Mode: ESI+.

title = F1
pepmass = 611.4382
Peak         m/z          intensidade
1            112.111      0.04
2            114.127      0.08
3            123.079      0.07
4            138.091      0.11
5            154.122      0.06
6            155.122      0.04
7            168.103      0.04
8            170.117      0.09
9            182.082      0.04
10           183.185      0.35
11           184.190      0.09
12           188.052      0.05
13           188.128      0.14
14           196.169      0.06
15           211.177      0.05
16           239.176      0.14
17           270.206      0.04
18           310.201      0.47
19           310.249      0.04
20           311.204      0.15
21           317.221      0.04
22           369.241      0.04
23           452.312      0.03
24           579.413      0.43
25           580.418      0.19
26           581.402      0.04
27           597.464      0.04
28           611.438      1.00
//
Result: Mass differences fit CH4O to 579.413. Low-mass fragments fit 114.127 C7H16N+, 112.111 C7H14N+. Formula candidates: C32H59N4O7+ (score 0.14, explains 86%). Observed at 3.7 min.

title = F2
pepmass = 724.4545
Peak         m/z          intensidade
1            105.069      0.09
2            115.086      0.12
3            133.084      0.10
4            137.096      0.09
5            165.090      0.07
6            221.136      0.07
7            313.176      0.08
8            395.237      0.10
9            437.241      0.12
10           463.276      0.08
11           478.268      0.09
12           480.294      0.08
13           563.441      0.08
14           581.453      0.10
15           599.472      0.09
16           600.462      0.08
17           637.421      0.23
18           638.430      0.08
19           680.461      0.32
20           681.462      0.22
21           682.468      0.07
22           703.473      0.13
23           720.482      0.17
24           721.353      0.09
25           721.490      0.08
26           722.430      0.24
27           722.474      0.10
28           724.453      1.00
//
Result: Mass differences fit CO2 to 680.461. Low-mass fragments fit 137.096 C9H13O+, 115.086 C5H11N2O+. Observed at 3.7 min.

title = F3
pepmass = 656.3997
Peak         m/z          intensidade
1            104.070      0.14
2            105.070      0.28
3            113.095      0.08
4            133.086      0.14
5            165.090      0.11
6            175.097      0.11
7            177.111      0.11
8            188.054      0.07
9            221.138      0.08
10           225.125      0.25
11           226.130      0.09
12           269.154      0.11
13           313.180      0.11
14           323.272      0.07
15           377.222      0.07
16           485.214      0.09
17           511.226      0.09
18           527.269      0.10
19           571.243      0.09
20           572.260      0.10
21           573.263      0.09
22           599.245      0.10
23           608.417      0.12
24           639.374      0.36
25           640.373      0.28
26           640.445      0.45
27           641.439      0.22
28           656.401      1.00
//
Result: Mass differences fit NH3 to 639.374. Low-mass fragments fit 105.070 C8H9+, 104.070 C4H10NO2+. Observed at 3.7 min.

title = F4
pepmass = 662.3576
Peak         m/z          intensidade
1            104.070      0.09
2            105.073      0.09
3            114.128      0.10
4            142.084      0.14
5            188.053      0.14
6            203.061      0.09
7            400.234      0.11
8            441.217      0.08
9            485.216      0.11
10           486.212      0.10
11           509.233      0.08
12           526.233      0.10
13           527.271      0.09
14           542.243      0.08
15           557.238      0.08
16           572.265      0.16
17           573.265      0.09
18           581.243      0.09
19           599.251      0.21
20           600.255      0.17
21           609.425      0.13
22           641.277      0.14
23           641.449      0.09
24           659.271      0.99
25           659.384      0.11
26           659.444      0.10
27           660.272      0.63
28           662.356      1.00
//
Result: Low-mass fragments fit 114.128 C7H16N+, 104.070 C4H10NO2+. Observed at 3.7 min.

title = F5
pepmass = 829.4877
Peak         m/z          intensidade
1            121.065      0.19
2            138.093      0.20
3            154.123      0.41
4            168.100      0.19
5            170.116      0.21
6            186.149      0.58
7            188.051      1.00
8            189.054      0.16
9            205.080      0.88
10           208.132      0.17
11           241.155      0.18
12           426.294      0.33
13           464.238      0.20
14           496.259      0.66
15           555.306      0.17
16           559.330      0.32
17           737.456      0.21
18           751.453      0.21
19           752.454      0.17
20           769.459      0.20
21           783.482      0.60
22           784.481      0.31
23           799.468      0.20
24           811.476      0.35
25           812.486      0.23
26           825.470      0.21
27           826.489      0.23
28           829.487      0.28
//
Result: Mass differences fit H2O to 811.476, CH2O2 to 783.482. Observed at 3.7 min.

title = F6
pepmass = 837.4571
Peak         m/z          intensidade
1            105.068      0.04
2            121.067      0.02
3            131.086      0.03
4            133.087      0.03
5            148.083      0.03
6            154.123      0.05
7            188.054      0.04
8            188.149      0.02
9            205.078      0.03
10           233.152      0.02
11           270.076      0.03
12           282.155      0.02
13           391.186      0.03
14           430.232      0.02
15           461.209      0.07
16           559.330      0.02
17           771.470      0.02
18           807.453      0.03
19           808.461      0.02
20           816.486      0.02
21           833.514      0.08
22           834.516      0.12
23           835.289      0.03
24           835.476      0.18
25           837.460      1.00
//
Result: Best ion formula, uncertain: C42H70NaO15+. This ion alone may not settle the call. Observed at 3.7 min.

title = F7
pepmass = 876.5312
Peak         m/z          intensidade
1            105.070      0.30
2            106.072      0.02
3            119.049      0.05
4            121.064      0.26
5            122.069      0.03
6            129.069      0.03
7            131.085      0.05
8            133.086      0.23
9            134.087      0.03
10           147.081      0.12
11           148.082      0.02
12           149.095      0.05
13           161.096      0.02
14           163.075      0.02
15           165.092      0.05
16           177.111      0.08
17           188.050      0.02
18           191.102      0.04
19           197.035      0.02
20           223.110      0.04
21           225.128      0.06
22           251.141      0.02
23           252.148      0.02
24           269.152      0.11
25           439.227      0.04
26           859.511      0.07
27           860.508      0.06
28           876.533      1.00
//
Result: Best ion formula, uncertain: C44H78NO16+. (p = 0.71). Observed at 3.8 min.
Assigned peaks: 105.070 C8H9+; 119.049 C8H7O+; 121.064 C8H9O+; 129.069 C10H9+; 131.085 C10H11+; 133.086 C6H13O3+; 147.081 C10H11O+; 149.095 C10H13O+; 161.096 C11H13O+; 163.075 C10H11O2+; 177.111 C8H17O4+; 223.110 C16H15O+; 225.128 C16H17O+; 251.141 C18H19O+; 269.152 C18H21O2+; 439.227 C30H31O3+; 860.508 C44H76O16+•; 876.533 precursor
Candidates for C44H74O16 [M+NH4]+, with the chance of each: OCCOCCOCCOCCOCCOCCOCCOCCOCCOCCOCCOCCOCCOCCOCCOc1ccc(CCc2ccccc2)cc1 (in silico) 0.06; CC(c1ccccc1)c1ccc(OCCOCCOCCOCCOCCOCCOCCOCCOCCOCCOCCOCCOCCOCCOCCO)cc1 (in silico) 0.04; not listed 0.90

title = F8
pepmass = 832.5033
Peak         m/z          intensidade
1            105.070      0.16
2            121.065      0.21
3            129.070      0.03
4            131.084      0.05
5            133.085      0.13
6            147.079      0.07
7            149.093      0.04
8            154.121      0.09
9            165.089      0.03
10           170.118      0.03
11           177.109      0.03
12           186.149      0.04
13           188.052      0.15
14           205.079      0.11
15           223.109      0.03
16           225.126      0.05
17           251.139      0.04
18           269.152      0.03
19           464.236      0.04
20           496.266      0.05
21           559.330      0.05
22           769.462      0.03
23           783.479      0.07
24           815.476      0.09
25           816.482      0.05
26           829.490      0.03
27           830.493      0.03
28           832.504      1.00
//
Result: Best ion formula, uncertain: C42H74NO15+. This scan alone may not settle the call. (p = 0.85). Observed at 3.8 min.
Assigned peaks: 105.070 C8H9+; 121.065 C8H9O+; 129.070 C10H9+; 131.084 C10H11+; 133.085 C6H13O3+; 154.121 C9H16NO+; 170.118 C9H16NO2+; 186.149 C10H20NO2+; 225.126 C16H17O+; 269.152 C18H21O2+; 464.236 C17H38NO13+; 496.266 C26H40O9+•; 559.330 C25H51O13+; 769.462 C40H67NO13+•; 783.479 C41H69NO13+•; 815.476 C42H71O15+ (loss of NH3); 816.482 C42H72O15+•; 832.504 precursor

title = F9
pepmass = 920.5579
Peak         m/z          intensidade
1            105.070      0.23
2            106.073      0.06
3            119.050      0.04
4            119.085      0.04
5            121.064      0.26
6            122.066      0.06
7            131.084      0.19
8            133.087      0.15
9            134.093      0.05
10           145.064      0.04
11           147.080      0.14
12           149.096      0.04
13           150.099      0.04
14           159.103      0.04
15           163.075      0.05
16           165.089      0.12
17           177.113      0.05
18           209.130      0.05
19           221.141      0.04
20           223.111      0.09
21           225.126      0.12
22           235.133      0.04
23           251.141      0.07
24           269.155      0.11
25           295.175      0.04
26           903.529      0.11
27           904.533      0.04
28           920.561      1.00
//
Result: Best ion formula, uncertain: C46H82NO17+. (p = 0.66). Observed at 3.8 min.
Assigned peaks: 105.070 C8H9+; 119.050 C8H7O+; 119.085 C9H11+; 121.064 C8H9O+; 133.087 C6H13O3+; 145.064 C10H9O+; 147.080 C10H11O+; 149.096 C10H13O+; 163.075 C10H11O2+; 177.113 C8H17O4+; 221.141 C13H19NO2+•; 223.111 C16H15O+; 235.133 C14H19O3+; 269.155 C18H21O2+; 295.175 C13H27O7+; 903.529 C46H79O17+ (loss of NH3); 920.561 precursor

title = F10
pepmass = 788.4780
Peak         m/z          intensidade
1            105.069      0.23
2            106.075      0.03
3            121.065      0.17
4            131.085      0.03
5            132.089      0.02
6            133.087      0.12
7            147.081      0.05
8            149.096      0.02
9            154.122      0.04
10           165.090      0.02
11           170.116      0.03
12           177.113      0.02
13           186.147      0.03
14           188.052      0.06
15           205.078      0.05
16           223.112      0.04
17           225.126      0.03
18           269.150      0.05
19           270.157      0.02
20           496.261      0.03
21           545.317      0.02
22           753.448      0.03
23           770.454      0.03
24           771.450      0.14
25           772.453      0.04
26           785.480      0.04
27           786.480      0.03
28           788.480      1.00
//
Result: C40H70NO14+; most likely C40H66O14 as [M+NH4]+. No structure assigned. This scan alone may not settle the call. (p = 0.75). Observed at 3.8 min.
Assigned peaks: 105.069 C8H9+; 121.065 C8H9O+; 131.085 C10H11+; 133.087 C6H13O3+; 147.081 C10H11O+; 149.096 C10H13O+; 154.122 C9H16NO+; 165.090 C10H13O2+; 170.116 C9H16NO2+; 177.113 C8H17O4+; 223.112 C16H15O+; 225.126 C16H17O+; 545.317 C24H49O13+; 771.450 C40H67O14+ (loss of NH3); 788.480 precursor

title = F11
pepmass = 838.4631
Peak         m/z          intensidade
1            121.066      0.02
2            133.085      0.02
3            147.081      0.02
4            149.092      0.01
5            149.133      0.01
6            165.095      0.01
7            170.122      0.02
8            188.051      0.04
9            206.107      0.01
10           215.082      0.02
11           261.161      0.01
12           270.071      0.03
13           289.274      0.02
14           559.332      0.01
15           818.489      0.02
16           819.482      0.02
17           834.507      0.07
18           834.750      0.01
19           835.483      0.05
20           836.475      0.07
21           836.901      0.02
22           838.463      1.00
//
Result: Low-mass fragments fit 149.133 C11H17+, 149.092 C5H13N2O3+. Observed at 3.8 min.

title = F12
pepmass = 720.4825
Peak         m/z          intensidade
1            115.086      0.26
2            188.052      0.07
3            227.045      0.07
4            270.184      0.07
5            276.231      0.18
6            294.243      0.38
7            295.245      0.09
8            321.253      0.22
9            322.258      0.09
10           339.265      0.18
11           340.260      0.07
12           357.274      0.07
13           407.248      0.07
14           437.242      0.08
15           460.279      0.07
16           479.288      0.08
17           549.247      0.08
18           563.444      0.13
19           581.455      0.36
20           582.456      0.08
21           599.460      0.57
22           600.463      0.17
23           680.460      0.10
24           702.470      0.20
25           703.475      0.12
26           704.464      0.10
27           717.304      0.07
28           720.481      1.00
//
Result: Mass differences fit H2O to 702.470. Low-mass fragments fit 115.086 C5H11N2O+. Formula candidates: C39H66N3O9+ (score 0.09, explains 89%). Observed at 3.8 min.

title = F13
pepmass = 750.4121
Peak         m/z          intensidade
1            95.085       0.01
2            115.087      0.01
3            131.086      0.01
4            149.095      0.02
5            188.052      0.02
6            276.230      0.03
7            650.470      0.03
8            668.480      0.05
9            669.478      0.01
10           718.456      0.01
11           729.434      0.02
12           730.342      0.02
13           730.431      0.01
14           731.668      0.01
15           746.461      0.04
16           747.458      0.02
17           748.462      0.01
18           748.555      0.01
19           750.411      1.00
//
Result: Low-mass fragments fit 131.086 C10H11+, 115.087 C5H11N2O+, 95.085 C7H11+. Observed at 3.8 min.

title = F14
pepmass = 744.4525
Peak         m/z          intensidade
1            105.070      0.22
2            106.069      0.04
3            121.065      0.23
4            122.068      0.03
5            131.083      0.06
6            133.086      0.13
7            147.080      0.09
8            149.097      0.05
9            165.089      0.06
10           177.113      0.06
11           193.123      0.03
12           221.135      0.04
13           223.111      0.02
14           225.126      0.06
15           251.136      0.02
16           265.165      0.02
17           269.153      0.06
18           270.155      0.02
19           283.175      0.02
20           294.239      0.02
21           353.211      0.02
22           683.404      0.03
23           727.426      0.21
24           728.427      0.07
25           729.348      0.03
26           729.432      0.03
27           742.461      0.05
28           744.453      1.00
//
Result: C38H66NO13+; most likely C38H62O13 as [M+NH4]+. No structure assigned. This scan alone may not settle the call. (p = 0.81). Observed at 3.8 min.
Assigned peaks: 105.070 C8H9+; 121.065 C8H9O+; 133.086 C6H13O3+; 147.080 C10H11O+; 149.097 C10H13O+; 177.113 C8H17O4+; 193.123 C12H17O2+; 223.111 C16H15O+; 225.126 C16H17O+; 265.165 C12H25O6+; 269.153 C18H21O2+; 283.175 C12H27O7+; 353.211 C23H29O3+; 683.404 C36H59O12+ (loss of C2H7NO); 727.426 C38H63O13+ (loss of NH3); 744.453 precursor
Candidates for C38H62O13 [M+NH4]+, with the chance of each: OCCOCCOCCOCCOCCOCCOCCOCCOCCOCCOCCOCCOc1ccc(CCc2ccccc2)cc1 (in silico) 0.07; CC(c1ccccc1)c1ccc(OCCOCCOCCOCCOCCOCCOCCOCCOCCOCCOCCOCCO)cc1 (in silico) 0.03; not listed 0.90

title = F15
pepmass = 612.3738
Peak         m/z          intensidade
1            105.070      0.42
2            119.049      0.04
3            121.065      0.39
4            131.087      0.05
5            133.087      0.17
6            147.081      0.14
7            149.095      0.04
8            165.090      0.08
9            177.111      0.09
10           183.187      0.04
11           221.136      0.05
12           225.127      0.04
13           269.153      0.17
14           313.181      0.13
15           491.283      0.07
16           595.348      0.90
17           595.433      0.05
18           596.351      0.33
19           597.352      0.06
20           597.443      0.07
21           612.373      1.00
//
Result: Mass differences fit NH3 to 595.348. Formula candidates: C32H54NO10+ (score 0.57, explains 84%). If right, neutral C32H50O10, [M+NH4]+. Under C32H54NO10+: fragment formulas: 595.348 C32H51O10+, 491.283 C24H43O10+, 313.181 C20H25O3+, 269.153 C18H21O2+, 225.127 C16H17O+, 177.111 C8H17O4+, 165.090 C10H13O2+, 149.095 C10H13O+, 147.081 C10H11O+, 133.087 C6H13O3+, 121.065 C8H9O+, 119.049 C8H7O+, 105.070 C8H9+. Observed at 3.8 min.

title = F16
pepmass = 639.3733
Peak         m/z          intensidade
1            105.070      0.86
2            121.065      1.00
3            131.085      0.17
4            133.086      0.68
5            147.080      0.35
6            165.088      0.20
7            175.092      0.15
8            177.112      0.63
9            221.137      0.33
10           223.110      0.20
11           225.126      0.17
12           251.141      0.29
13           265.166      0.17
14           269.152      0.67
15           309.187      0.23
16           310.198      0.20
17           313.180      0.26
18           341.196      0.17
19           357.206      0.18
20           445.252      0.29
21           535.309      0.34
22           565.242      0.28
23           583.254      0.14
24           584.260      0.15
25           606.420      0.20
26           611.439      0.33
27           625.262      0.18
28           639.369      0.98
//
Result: Low-mass fragments fit 131.085 C10H11+, 121.065 C8H9O+, 105.070 C8H9+. Observed at 3.8 min.

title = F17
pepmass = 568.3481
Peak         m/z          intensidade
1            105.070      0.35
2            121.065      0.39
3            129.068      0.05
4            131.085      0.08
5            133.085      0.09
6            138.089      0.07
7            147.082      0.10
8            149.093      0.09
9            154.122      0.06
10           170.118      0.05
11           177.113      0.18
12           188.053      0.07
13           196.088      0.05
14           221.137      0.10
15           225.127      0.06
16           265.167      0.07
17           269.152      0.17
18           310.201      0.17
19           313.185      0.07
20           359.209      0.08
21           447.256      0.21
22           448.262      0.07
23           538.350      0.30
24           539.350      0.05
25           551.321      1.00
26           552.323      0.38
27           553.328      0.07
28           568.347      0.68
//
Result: Mass differences fit NH3 to 551.321. Low-mass fragments fit 131.085 C10H11+, 105.070 C8H9+. Formula candidates: C28H51NNaO9+ (score 0.18, explains 93%). Observed at 3.8 min.

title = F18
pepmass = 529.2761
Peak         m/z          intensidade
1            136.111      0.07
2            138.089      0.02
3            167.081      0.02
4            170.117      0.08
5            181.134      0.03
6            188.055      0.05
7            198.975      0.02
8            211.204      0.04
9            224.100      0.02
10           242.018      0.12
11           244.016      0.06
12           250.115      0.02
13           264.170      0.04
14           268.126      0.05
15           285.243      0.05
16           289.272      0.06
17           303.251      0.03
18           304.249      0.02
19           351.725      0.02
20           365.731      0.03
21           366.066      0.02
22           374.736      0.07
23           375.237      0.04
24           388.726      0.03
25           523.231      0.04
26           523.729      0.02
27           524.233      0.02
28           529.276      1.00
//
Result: Low-mass fragments fit 136.111 C9H14N+. Observed at 3.8 min.

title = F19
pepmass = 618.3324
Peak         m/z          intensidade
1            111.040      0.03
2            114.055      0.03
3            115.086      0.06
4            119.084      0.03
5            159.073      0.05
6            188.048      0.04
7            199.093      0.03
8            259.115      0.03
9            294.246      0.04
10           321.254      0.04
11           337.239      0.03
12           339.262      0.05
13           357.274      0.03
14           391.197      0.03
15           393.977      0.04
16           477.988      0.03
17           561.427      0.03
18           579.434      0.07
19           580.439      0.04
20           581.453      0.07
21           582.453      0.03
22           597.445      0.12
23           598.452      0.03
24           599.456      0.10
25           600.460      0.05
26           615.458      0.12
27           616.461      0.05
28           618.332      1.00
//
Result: Low-mass fragments fit 115.086 C5H11N2O+, 114.055 C5H8NO2+. Observed at 3.8 min.

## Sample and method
Species: Cyanobacteria
Instrument: maXis
Study design: A library of fractions from cyanobacterial collections was profiled by LC-MS/MS for natural product discovery on plates 32, 33 and 34. Runs are fractions of different collections plus solvent blanks; no experimental groups are compared.
Dataset: Cyanobacteria Plate 32 33 34
Repository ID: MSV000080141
